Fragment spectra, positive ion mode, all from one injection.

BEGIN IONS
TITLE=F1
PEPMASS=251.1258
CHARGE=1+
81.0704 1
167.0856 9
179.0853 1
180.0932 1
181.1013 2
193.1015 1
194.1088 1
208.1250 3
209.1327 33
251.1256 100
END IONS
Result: Ion formula C12H20NaO4+; adduct and structure open. This ion alone may not settle the call. RT = 355 s

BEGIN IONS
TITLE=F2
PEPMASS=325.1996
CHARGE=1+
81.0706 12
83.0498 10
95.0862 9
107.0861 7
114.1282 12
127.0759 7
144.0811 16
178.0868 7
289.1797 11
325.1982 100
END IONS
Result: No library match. No formula scored well. Precursor loses 2 H2O to 289.1797. Low-mass fragments fit 144.0811 C10H10N+, 127.0759 C7H11O2+, 114.1282 C7H16N+, 107.0861 C8H11+, 95.0862 C7H11+, 83.0498 C5H7O+, 81.0706 C6H9+. RT = 335 s

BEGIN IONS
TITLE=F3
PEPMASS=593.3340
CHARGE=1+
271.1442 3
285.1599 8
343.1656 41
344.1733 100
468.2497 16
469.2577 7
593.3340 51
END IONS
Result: C33H45N4O6+; most likely C33H44N4O6 as [M+H]+. No structure assigned. Likely class: Tetrapyrroles and derivatives. Confidence 0.74. RT = 334 s.
Possible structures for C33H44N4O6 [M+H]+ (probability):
- CCC1=C(C)C(Cc2[nH]c(C=C3N=C(CC4NC(=O)C(C)C4CC)C(C)=C3CCC(=O)O)c(CCC(=O)O)c2C)NC1=O (in silico), p=0.16
- none of these, p=0.84
Assigned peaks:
- 593.3340: precursor
- 468.2497: C26H34N3O5+
- 344.1733: C19H24N2O4+•
- 343.1656: C19H23N2O4+
- 285.1599: C17H21N2O2+

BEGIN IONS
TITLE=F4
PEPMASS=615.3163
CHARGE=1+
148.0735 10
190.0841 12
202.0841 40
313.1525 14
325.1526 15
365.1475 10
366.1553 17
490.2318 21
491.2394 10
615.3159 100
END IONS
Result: Tentatively Urobilinogen, CCC1=C(C)C(Cc2[nH]c(Cc3[nH]c(CC4NC(=O)C(C)=C4CC)c(C)c3CCC(=O)O)c(CCC(=O)O)c2C)NC1=O (C33H44N4O6, [M+Na]+). Likely class: Tetrapyrroles and derivatives. Confidence 0.64. RT = 334 s.
Possible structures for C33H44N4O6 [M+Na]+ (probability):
- Urobilinogen, CCC1=C(C)C(Cc2[nH]c(Cc3[nH]c(CC4NC(=O)C(C)=C4CC)c(C)c3CCC(=O)O)c(CCC(=O)O)c2C)NC1=O, p=0.64
- CCC1=C(C)C(Cc2[nH]c(Cc3[nH]c(CC4NC(=O)C(CC)=C4C)c(C)c3CCC(=O)O)c(CCC(=O)O)c2C)NC1=O, p=0.04
- none of these, p=0.32
Assigned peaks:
- 615.3159: precursor
- 490.2318: C26H33N3NaO5+
- 202.0841: C10H13NNaO2+
- 190.0841: C9H13NNaO2+
- 148.0735: C7H11NNaO+

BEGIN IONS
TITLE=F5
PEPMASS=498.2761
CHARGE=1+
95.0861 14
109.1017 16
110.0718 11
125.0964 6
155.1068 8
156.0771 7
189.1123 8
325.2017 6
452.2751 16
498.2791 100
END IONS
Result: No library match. No formula scored well. Low-mass fragments fit 156.0771 C6H10N3O2+, 125.0964 C8H13O+, 109.1017 C8H13+, 95.0861 C7H11+. RT = 341 s

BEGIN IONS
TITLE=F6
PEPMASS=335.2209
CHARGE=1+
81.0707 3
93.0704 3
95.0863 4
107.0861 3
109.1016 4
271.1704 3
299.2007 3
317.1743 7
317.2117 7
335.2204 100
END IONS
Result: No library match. No formula scored well. Precursor loses H2O to 317.2117, 2 H2O to 299.2007. Low-mass fragments fit 109.1016 C8H13+, 107.0861 C8H11+, 95.0863 C7H11+, 93.0704 C7H9+, 81.0707 C6H9+. RT = 359 s

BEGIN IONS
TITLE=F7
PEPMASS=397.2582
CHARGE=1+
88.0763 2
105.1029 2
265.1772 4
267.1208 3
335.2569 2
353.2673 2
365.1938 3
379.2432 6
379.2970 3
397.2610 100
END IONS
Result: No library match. No formula scored well. Low-mass fragments fit 105.1029 C4H13N2O+, 88.0763 C4H10NO+. RT = 352 s

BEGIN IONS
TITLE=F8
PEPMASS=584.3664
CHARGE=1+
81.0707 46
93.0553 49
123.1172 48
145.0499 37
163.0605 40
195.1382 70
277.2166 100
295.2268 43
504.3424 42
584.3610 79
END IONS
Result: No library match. No formula scored well. Low-mass fragments fit 123.1172 C9H15+, 93.0553 C3H9O3+, 81.0707 C6H9+. RT = 353 s

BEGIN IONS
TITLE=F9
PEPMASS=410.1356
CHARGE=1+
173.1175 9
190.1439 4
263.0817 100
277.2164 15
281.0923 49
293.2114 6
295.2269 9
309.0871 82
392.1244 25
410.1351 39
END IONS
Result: C21H20N3O6+; most likely C21H19N3O6 as [M+H]+. No structure assigned. Confidence 0.77. RT = 355 s.
Possible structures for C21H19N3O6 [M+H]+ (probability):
- CC(O)C(NC(=O)c1cc2c([nH]c3ccccc32)c(-c2ccc(CO)o2)n1)C(=O)O (in silico), p=0.15
- none of these, p=0.85
Assigned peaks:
- 410.1351: precursor
- 392.1244: C21H18N3O5+ (loss of H2O)
- 309.0871: C17H13N2O4+
- 281.0923: C16H13N2O3+
- 263.0817: C16H11N2O2+

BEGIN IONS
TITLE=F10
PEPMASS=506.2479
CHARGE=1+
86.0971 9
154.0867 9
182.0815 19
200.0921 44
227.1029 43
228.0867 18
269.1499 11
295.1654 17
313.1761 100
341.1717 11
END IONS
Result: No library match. No formula scored well. Low-mass fragments fit 154.0867 C8H12NO2+, 86.0971 C5H12N+. RT = 337 s

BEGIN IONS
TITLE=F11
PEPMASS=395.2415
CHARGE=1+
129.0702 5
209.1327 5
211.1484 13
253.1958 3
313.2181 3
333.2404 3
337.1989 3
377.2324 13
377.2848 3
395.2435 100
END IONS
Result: Ion formula probably C20H36NaO6+. This scan alone may not settle the call. Confidence 0.66. RT = 361 s.
Assigned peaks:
- 395.2435: precursor
- 377.2324: C20H34NaO5+ (loss of H2O)
- 337.1989: C17H30NaO5+ (loss of C3H6O)
- 333.2404: C19H34NaO3+ (loss of CH2O3)
- 253.1958: C19H25+
- 211.1484: C16H19+
- 209.1327: C16H17+
- 129.0702: C10H9+

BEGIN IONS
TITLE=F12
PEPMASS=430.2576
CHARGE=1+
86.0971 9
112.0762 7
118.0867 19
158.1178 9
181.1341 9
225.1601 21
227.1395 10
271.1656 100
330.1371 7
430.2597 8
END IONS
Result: Ion formula probably C23H37NNaO5+. This ion alone may not settle the call. RT = 353 s

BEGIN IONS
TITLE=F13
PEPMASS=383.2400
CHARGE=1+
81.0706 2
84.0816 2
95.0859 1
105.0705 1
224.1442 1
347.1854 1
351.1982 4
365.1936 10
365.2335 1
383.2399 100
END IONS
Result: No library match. No formula scored well. Low-mass fragments fit 105.0705 C8H9+, 95.0859 C7H11+, 84.0816 C5H10N+, 81.0706 C6H9+. RT = 345 s

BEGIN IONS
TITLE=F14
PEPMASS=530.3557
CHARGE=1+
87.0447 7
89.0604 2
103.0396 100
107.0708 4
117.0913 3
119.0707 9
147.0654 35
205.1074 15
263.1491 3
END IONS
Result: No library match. Tentative formulas, best first: C24H52NO11+, score 0.14. Low-mass fragments fit 119.0707 C5H11O3+, 103.0396 C4H7O3+, 87.0447 C4H7O2+. RT = 356 s

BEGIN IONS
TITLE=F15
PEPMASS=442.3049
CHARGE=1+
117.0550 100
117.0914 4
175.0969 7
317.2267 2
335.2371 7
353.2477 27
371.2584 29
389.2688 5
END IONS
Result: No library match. Tentative formulas, best first: C26H40N3O3+, score 0.43. Low-mass fragments fit 117.0550 C5H9O3+. RT = 343 s

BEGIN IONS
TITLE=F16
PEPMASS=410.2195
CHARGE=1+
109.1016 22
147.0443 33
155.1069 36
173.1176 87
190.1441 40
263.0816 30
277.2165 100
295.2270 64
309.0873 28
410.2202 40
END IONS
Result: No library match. No formula scored well. Low-mass fragments fit 155.1069 C9H15O2+, 109.1016 C8H13+. RT = 359 s

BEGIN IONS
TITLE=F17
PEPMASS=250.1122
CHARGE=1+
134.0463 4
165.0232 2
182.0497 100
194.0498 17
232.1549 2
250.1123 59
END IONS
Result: Tentatively N-(3-methylbut-2-enyl)-2-methylsulfanyl-7H-purin-6-amine, CSc1nc(NCC=C(C)C)c2[nH]cnc2n1 (C11H15N5S, [M+H]+). Confidence 0.61. RT = 358 s.
Possible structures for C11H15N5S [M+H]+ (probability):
- N-(3-methylbut-2-enyl)-2-methylsulfanyl-7H-purin-6-amine, CSc1nc(NCC=C(C)C)c2[nH]cnc2n1, p=0.61
- none of these, p=0.39
Assigned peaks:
- 250.1123: precursor
- 194.0498: C7H8N5S+ (loss of C4H8)
- 182.0497: C6H8N5S+ (loss of C5H8)

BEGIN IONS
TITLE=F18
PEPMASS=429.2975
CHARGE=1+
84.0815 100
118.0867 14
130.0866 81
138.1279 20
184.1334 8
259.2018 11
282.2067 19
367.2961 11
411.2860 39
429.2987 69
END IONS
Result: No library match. Tentative formulas, best first: C22H41N2O6+, score 0.55. Top candidate: [M+H]+ of C22H40N2O6. Assuming C22H41N2O6+: assigned ions: 411.2860 C22H39N2O5+, 367.2961 C21H39N2O3+, 282.2067 C16H28NO3+, 259.2018 C13H27N2O3+, 184.1334 C10H18NO2+, 138.1279 C9H16N+, 130.0866 C6H12NO2+, 118.0867 C5H12NO2+, 84.0815 C5H10N+. RT = 339 s

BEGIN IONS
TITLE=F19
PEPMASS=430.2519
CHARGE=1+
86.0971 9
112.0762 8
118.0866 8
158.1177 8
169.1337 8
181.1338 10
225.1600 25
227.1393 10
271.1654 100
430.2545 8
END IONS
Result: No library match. No formula scored well. Low-mass fragments fit 118.0866 C5H12NO2+, 112.0762 C6H10NO+, 86.0971 C5H12N+. RT = 352 s

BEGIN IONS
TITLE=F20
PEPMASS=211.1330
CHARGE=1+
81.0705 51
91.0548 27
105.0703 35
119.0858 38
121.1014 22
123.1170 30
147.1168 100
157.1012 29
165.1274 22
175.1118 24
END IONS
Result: A weak lead: FA 12:2;O2, C12H20O4, [M+H-H2O]+. Confidence 0.50. RT = 347 s.
Assigned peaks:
- 175.1118: C12H15O+ (loss of 2 H2O)
- 165.1274: C11H17O+ (loss of CH2O2)
- 157.1012: C12H13+ (loss of 3 H2O)
- 147.1168: C11H15+ (loss of CH2O2 + H2O)
- 123.1170: C9H15+ (loss of C3H4O3)
- 121.1014: C9H13+ (loss of C3H6O3)
- 119.0858: C9H11+ (loss of C3H8O3)
- 105.0703: C8H9+
- 91.0548: C7H7+
- 81.0705: C6H9+

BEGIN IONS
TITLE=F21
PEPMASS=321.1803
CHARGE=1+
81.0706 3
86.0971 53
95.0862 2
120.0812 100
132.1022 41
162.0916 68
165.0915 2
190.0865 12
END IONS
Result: Tentatively CC(=O)NC(Cc1ccccc1)C(=O)NC(CC(C)C)C(=O)O or a related isomer (C17H24N2O4, [M+H]+). Likely class: Carboxylic acids and derivatives. Confidence 0.52. RT = 351 s.
Possible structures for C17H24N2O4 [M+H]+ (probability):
- CC(=O)NC(Cc1ccccc1)C(=O)NC(CC(C)C)C(=O)O, p=0.34
- CCC(C)C(NC(=O)C(Cc1ccccc1)NC(C)=O)C(=O)O (in silico), p=0.03
- 2-[[(2S)-2-acetamido-3-phenylpropanoyl]amino]hexanoic acid, CCCCC(NC(=O)C(Cc1ccccc1)NC(C)=O)C(=O)O, p=0.03
- none of these, p=0.60
Assigned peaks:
- 190.0865: C11H12NO2+
- 162.0916: C10H12NO+
- 132.1022: C6H14NO2+
- 120.0812: C8H10N+
- 86.0971: C5H12N+

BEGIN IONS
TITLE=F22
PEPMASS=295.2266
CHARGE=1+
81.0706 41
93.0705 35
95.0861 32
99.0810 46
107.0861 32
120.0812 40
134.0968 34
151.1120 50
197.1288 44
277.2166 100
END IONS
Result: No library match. No formula scored well. Precursor loses H2O to 277.2166. Low-mass fragments fit 151.1120 C10H15O+, 107.0861 C8H11+, 99.0810 C6H11O+, 95.0861 C7H11+, 93.0705 C7H9+, 81.0706 C6H9+. RT = 354 s

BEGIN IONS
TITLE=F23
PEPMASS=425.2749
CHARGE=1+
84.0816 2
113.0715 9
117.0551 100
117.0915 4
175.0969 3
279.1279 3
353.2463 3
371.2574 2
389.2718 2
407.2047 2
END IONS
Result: C20H41O9+; most likely C20H40O9 as [M+H]+. No structure assigned. Confidence 0.72. RT = 342 s.
Assigned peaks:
- 117.0551: C5H9O3+

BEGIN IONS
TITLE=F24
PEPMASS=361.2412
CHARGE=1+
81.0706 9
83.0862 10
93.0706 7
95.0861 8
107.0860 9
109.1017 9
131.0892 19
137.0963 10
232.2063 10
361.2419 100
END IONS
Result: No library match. No formula scored well. Low-mass fragments fit 137.0963 C9H13O+, 109.1017 C8H13+, 107.0860 C8H11+, 95.0861 C7H11+, 93.0706 C7H9+, 83.0862 C6H11+, 81.0706 C6H9+. RT = 343 s

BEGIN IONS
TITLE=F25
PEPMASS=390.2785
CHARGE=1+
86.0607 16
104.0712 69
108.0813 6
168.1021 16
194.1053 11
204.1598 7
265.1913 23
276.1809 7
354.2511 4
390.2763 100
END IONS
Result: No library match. No formula scored well. Low-mass fragments fit 108.0813 C7H10N+, 104.0712 C4H10NO2+, 86.0607 C4H8NO+. RT = 335 s

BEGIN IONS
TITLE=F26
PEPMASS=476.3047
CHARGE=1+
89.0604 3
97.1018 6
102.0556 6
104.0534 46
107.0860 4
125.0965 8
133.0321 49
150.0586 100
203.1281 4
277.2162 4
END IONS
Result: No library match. Tentative formulas, best first: C24H46NO6S+, score 0.82. Assuming C24H46NO6S+: main product ions: 203.1281 C10H19O4+, 150.0586 C5H12NO2S+, 133.0321 C5H9O2S+, 125.0965 C8H13O+, 107.0860 C8H11+, 104.0534 C4H10NS+, 102.0556 C4H8NO2+, 97.1018 C7H13+. RT = 357 s

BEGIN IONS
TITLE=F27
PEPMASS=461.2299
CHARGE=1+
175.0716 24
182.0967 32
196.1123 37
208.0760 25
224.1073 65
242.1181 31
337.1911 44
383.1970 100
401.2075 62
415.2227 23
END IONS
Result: C24H33N2O7+; most likely C24H32N2O7 as [M+H]+. No structure assigned. Confidence 0.78. RT = 338 s.
Assigned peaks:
- 415.2227: C23H31N2O5+ (loss of CH2O2)
- 401.2075: C22H29N2O5+ (loss of C2H4O2)
- 383.1970: C22H27N2O4+ (loss of C2H6O3)
- 337.1911: C21H25N2O2+
- 242.1181: C15H16NO2+
- 224.1073: C15H14NO+
- 208.0760: C14H10NO+
- 196.1123: C14H14N+
- 182.0967: C13H12N+
- 175.0716: C6H11N2O4+

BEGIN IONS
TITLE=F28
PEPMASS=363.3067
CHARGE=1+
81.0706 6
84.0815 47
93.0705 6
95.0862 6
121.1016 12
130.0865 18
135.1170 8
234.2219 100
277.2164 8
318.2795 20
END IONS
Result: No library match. No formula scored well. Low-mass fragments fit 135.1170 C10H15+, 130.0865 C6H12NO2+, 121.1016 C9H13+, 95.0862 C7H11+, 93.0705 C7H9+, 84.0815 C5H10N+, 81.0706 C6H9+. RT = 348 s

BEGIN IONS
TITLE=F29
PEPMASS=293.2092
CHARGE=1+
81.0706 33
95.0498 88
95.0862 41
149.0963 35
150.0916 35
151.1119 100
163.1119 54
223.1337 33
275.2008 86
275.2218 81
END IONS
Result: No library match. No formula scored well. Low-mass fragments fit 95.0862 C7H11+, 81.0706 C6H9+. RT = 340 s

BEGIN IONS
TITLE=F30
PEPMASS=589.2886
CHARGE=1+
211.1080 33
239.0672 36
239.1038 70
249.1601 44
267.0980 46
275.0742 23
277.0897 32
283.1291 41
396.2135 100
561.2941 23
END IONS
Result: Ion formula probably C29H41N4O9+. Confidence 0.50. RT = 340 s.
Assigned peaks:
- 561.2941: C28H41N4O8+ (loss of CO)
- 396.2135: C19H30N3O6+
- 283.1291: C13H19N2O5+
- 277.0897: C21H11N+•
- 267.0980: C12H15N2O5+
- 249.1601: C14H21N2O2+
- 239.1038: C11H15N2O4+
- 239.0672: C10H11N2O5+
- 211.1080: C10H15N2O3+

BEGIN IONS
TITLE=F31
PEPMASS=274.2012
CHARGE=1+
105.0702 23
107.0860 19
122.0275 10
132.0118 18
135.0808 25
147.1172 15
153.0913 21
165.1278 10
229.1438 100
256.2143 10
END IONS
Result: Ion formula probably C14H28NO4+. This scan alone may not settle the call. Confidence 0.79. RT = 349 s.
Assigned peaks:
- 229.1438: C12H21O4+ (loss of C2H7N)
- 165.1278: C11H17O+
- 147.1172: C11H15+
- 135.0808: C9H11O+
- 107.0860: C8H11+
- 105.0702: C8H9+

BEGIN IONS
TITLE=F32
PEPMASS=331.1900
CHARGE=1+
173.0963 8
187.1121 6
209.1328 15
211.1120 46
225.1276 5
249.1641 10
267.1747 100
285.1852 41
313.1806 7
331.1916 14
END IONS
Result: Tentatively 15-Hydroxy-7-oxodehydroabietic acid, CC(C)(O)c1ccc2c(c1)C(=O)CC1C(C)(C(=O)O)CCCC21C or a related isomer (C20H26O4, [M+H]+). Likely class: Prenol lipids. Confidence 0.67. RT = 349 s.
Possible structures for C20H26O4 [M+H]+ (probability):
- 15-Hydroxy-7-oxodehydroabietic acid, CC(C)(O)c1ccc2c(c1)C(=O)CC1C(C)(C(=O)O)CCCC21C, p=0.24
- C=C(CO)c1ccc2c(c1)C(O)CC1C(C)(C(=O)O)CCCC21C, p=0.12
- none of these, p=0.64
Assigned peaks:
- 331.1916: precursor
- 313.1806: C20H25O3+ (loss of H2O)
- 285.1852: C19H25O2+ (loss of CH2O2)
- 267.1747: C19H23O+ (loss of CH2O2 + H2O)
- 249.1641: C19H21+ (loss of CH6O4)
- 225.1276: C16H17O+
- 211.1120: C15H15O+
- 209.1328: C16H17+
- 187.1121: C13H15O+
- 173.0963: C12H13O+

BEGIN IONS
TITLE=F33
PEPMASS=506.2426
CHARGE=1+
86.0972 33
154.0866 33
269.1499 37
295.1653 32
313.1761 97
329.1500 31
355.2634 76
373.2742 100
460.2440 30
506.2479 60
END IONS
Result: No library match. No formula scored well. Low-mass fragments fit 154.0866 C8H12NO2+, 86.0972 C5H12N+. RT = 348 s

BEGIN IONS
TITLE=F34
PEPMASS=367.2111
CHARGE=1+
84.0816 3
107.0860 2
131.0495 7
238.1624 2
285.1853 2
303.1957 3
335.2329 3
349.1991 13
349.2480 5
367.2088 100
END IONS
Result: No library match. No formula scored well. Precursor loses CH2O2 + H2O to 303.1957. Low-mass fragments fit 107.0860 C8H11+, 84.0816 C5H10N+. RT = 353 s

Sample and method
Species: Mus musculus
Acquired on: Q Exactive
Study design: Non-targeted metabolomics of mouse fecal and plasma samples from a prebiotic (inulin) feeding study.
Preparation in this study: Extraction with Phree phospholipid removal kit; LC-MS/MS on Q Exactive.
Material: feces
Treatment: inulin prebiotic
Extract: Phree phospholipid removal kit
Title: Plasma and Fecal Samples
